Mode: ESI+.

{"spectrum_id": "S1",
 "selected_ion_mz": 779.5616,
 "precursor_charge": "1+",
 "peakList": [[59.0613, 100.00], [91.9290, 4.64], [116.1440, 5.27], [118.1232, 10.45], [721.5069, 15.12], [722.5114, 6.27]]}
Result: Low-mass fragments fit 118.1232 C6H16NO+, 116.1440 C7H18N+, 59.0613 C2H7N2+. No confident formula. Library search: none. Observed at 8.4 min.

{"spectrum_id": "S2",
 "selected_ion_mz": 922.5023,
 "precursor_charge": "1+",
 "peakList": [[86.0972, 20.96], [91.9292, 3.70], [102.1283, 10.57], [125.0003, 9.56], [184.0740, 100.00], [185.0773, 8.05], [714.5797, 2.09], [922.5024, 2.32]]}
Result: Low-mass fragments fit 102.1283 C6H16N+, 86.0972 C5H12N+. No confident formula. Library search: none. Observed at 9.4 min.

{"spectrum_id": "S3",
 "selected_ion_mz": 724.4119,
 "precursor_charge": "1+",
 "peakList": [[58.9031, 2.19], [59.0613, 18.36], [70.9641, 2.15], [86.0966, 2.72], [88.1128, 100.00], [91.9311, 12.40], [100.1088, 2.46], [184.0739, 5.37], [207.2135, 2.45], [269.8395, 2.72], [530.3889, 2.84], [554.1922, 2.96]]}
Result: Low-mass fragments fit 88.1128 C5H14N+, 59.0613 C2H7N2+. No confident formula. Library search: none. Observed at 9.5 min.

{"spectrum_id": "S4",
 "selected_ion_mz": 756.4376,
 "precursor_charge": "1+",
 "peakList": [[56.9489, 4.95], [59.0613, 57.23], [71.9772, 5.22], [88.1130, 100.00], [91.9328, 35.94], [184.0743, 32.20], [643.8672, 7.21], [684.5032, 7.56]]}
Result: Low-mass fragments fit 88.1130 C5H14N+, 59.0613 C2H7N2+. No confident formula. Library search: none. Observed at 9.5 min.

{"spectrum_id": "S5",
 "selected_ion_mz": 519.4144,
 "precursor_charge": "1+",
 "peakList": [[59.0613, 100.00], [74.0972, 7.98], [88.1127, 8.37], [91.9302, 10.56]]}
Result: Low-mass fragments fit 88.1127 C5H14N+, 74.0972 C4H12N+, 59.0613 C2H7N2+. Candidate ion formulas, none certain: C31H55N2O4+ (63% of fragment height). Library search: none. Observed at 9.6 min.

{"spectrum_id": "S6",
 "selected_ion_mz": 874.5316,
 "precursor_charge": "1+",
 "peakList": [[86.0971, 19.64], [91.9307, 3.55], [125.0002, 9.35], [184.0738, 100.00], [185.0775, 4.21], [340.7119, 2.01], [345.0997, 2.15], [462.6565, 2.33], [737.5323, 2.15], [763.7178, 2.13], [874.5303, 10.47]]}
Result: Tentative composition C48H77NO11P+. Class: Glycerophospholipids. (p = 0.68). Observed at 9.6 min.
Peak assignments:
- 874.5303 C48H77NO11P+ (precursor)
- 184.0738 C5H15NO4P+
- 125.0002 C2H6O4P+
- 86.0971 C5H12N+

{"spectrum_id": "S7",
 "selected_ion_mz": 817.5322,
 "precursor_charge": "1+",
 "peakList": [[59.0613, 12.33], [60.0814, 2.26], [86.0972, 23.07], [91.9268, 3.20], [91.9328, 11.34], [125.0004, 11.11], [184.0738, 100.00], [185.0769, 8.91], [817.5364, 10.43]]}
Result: Low-mass fragments fit 86.0972 C5H12N+, 59.0613 C2H7N2+. No confident formula. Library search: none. Observed at 9.7 min.

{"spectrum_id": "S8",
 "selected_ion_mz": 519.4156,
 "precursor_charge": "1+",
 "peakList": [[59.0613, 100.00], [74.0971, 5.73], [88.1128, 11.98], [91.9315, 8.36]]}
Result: Candidate ion formulas, none certain: C31H55N2O4+ (77% of fragment height). Top candidate: [M+H]+ of C31H54N2O4. If C31H55N2O4+: fragment formulas: 88.1128 C5H14N+, 74.0971 C4H12N+, 59.0613 C2H7N2+. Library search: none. Observed at 10.4 min.

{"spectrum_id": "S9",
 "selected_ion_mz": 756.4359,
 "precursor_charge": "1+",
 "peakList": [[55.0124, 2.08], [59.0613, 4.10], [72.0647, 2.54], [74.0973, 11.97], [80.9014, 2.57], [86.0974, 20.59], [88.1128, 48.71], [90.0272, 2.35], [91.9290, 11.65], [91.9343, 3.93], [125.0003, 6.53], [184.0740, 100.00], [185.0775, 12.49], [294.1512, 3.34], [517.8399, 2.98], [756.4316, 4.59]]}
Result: Low-mass fragments fit 88.1128 C5H14N+, 86.0974 C5H12N+, 74.0973 C4H12N+. No confident formula. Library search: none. Observed at 10.4 min.

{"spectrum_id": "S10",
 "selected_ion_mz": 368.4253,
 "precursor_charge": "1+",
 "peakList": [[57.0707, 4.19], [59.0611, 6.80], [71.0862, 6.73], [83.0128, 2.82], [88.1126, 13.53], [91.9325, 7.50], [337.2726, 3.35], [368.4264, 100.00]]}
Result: Tentative composition C25H54N+. Class: Organonitrogen compounds. (p = 0.55). Observed at 10.8 min.
Peak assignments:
- 368.4264 C25H54N+ (precursor)
- 88.1126 C5H14N+
- 71.0862 C5H11+
- 57.0707 C4H9+
Ranked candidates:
- CCCCCCCCCCCCCCCCCCCCNCCC(C)C as [M+H]+ (in silico): 0.06
- N-butyl-N-methylicosan-1-amine, CCCCCCCCCCCCCCCCCCCCN(C)CCCC as [M+H]+: 0.05
- icosyl-dimethyl-propylazanium, CCCCCCCCCCCCCCCCCCCC[N+](C)(C)CCC as [M]+: 0.04
- something else: 0.85

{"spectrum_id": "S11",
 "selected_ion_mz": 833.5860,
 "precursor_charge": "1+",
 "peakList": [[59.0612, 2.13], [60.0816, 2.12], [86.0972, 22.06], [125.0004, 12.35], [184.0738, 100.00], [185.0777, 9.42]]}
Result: Tentatively the lipid PC 40:7 (C48H82NO8P, [M+H]+). The selected precursor is its M+1 isotope peak. (p = 0.68). Observed at 11.3 min.

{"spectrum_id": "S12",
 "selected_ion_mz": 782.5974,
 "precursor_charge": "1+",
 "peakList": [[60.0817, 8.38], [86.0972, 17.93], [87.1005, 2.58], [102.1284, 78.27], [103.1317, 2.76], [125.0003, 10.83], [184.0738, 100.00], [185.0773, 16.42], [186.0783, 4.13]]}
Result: Low-mass fragments fit 102.1284 C6H16N+, 86.0972 C5H12N+, 60.0817 C3H10N+. No confident formula. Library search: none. Observed at 11.3 min.

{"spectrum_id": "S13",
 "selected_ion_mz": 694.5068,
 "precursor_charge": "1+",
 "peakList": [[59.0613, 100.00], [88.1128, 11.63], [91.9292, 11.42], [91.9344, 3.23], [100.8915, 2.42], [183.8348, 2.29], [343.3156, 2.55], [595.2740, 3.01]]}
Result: Low-mass fragments fit 88.1128 C5H14N+, 59.0613 C2H7N2+. No confident formula. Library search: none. Observed at 11.6 min.

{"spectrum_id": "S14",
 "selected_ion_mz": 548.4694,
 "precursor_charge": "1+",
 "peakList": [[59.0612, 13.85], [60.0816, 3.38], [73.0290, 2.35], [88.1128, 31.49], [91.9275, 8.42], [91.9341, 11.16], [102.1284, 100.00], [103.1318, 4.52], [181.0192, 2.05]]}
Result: Low-mass fragments fit 102.1284 C6H16N+, 88.1128 C5H14N+, 59.0612 C2H7N2+. Candidate ion formulas, none certain: C34H62NO4+ (56% of fragment height). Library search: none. Observed at 11.8 min.

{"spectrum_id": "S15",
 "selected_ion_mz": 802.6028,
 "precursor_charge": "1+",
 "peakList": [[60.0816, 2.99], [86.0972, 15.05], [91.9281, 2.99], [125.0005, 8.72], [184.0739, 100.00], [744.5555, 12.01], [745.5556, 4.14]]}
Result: Tentatively the lipid PC 36:2;O (C44H84NO9P, [M+H]+). A better scan would help confirm this. (p = 0.68). Observed at 12.1 min.
Peak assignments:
- 744.5555 C41H79NO8P+
- 184.0739 C5H15NO4P+
- 125.0005 C2H6O4P+
- 86.0972 C5H12N+

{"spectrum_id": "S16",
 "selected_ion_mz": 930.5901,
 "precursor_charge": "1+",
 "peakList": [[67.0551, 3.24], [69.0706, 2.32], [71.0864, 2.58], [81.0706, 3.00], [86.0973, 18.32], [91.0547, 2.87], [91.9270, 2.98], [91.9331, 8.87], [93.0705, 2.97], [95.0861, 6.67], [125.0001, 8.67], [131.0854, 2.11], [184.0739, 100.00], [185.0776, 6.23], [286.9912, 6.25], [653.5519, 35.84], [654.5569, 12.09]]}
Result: Low-mass fragments fit 95.0861 C7H11+, 86.0973 C5H12N+. No confident formula. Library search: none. Observed at 12.2 min.

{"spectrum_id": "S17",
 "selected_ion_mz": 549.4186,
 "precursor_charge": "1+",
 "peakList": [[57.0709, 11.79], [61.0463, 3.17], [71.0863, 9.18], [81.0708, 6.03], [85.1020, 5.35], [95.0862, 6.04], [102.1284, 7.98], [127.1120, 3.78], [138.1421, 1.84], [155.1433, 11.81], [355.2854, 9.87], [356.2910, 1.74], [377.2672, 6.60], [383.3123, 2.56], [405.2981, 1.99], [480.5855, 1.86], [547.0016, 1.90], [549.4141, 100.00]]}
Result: Low-mass fragments fit 102.1284 C6H16N+, 95.0862 C7H11+, 85.1020 C6H13+, 81.0708 C6H9+, 71.0863 C5H11+, 57.0709 C4H9+. No confident formula. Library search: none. Observed at 12.3 min.

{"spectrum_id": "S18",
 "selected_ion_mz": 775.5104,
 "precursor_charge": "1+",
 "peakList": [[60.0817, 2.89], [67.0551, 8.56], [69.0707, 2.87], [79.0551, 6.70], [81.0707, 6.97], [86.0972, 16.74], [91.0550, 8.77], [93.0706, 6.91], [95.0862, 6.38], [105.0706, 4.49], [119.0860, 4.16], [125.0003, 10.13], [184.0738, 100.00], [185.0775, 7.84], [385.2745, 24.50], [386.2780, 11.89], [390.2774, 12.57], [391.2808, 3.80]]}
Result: Low-mass fragments fit 95.0862 C7H11+, 93.0706 C7H9+, 91.0550 C7H7+, 86.0972 C5H12N+, 81.0707 C6H9+, 79.0551 C6H7+, 67.0551 C5H7+. No confident formula. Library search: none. Observed at 12.6 min.

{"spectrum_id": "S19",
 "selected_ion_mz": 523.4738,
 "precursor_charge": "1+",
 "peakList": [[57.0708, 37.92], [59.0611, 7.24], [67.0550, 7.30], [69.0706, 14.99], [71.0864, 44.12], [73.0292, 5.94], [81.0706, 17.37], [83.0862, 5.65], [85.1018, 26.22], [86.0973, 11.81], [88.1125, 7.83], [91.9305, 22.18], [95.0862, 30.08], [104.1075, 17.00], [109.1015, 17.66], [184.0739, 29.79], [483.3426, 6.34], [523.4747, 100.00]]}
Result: Low-mass fragments fit 109.1015 C8H13+, 104.1075 C5H14NO+, 95.0862 C7H11+, 88.1125 C5H14N+, 86.0973 C5H12N+, 85.1018 C6H13+, 83.0862 C6H11+, 81.0706 C6H9+, 73.0292 C3H5O2+, 71.0864 C5H11+, 69.0706 C5H9+, 67.0550 C5H7+, 59.0611 C2H7N2+, 57.0708 C4H9+. Possible markers: 104.1075 (choline). No confident formula. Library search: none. Observed at 13.4 min.

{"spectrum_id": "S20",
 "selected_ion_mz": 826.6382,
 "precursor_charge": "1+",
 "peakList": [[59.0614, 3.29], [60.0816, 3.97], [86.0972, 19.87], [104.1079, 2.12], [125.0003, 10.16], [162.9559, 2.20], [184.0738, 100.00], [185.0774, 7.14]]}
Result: Tentative composition C47H89NO8P+. Observed at 13.5 min.
Peak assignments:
- 184.0738 C5H15NO4P+
- 125.0003 C2H6O4P+
- 86.0972 C5H12N+

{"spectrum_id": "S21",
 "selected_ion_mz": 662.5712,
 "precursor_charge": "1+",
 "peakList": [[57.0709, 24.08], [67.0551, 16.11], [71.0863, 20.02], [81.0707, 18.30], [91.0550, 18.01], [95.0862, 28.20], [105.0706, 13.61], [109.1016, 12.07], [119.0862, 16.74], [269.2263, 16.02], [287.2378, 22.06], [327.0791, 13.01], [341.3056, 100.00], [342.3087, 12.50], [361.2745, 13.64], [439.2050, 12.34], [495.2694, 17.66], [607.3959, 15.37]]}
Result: Likely formula C41H72O5 ([M+NH4]+, ion C41H76NO5+). Class: Glycerolipids. (p = 1.00). Observed at 14.0 min.
Peak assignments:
- 361.2745 C23H37O3+
- 341.3056 C21H41O3+
- 287.2378 C20H31O+
- 269.2263 C20H29+
- 119.0862 C9H11+
- 109.1016 C8H13+
- 105.0706 C8H9+
- 95.0862 C7H11+
- 91.0550 C7H7+
- 81.0707 C6H9+
- 71.0863 C5H11+
- 67.0551 C5H7+
- 57.0709 C4H9+

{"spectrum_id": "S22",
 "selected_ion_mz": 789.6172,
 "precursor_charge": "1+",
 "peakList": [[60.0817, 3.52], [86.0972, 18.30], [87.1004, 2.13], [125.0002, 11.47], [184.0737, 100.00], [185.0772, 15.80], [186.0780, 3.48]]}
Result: Tentative composition C44H87NO8P+. The selected precursor is its M+1 isotope peak. (p = 0.51). Observed at 14.0 min.

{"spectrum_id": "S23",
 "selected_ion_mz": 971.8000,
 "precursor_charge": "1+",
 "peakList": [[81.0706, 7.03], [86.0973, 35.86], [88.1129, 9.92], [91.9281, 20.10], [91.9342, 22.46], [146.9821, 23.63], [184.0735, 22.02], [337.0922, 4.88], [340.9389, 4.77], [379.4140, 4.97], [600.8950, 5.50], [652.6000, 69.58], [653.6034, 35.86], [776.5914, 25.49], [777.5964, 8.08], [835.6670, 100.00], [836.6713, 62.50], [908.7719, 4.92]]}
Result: Tentative composition C59H107N2O8+. Another ion of the same compound would help confirm this. Much of the strong signal is not assigned to this ion. Observed at 14.0 min.

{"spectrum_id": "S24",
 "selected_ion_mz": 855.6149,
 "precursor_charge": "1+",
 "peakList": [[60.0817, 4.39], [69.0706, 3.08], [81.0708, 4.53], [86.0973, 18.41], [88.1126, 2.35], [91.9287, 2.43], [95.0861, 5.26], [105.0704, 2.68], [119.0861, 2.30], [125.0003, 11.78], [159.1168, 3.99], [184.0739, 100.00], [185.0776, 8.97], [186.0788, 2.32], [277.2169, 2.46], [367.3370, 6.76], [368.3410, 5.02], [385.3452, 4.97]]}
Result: Low-mass fragments fit 95.0861 C7H11+, 86.0973 C5H12N+. No confident formula. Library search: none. Observed at 14.2 min.

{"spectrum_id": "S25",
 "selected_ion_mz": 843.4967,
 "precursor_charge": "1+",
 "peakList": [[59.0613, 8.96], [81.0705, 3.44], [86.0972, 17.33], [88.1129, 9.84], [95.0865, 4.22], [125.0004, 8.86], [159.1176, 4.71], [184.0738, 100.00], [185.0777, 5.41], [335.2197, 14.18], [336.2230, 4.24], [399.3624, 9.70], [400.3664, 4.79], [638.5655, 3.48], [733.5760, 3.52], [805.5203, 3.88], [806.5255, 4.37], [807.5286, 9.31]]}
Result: Low-mass fragments fit 88.1129 C5H14N+, 86.0972 C5H12N+, 59.0613 C2H7N2+. No confident formula. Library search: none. Observed at 14.2 min.

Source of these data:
Sample origin: Homo sapiens
Acquired on: Q-Exactive
Preparation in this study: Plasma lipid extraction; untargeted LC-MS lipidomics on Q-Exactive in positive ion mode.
Material: plasma
Method: positive mode LC-MS, Q-Exactive
Clinical group: early-stage lung cancer
Study: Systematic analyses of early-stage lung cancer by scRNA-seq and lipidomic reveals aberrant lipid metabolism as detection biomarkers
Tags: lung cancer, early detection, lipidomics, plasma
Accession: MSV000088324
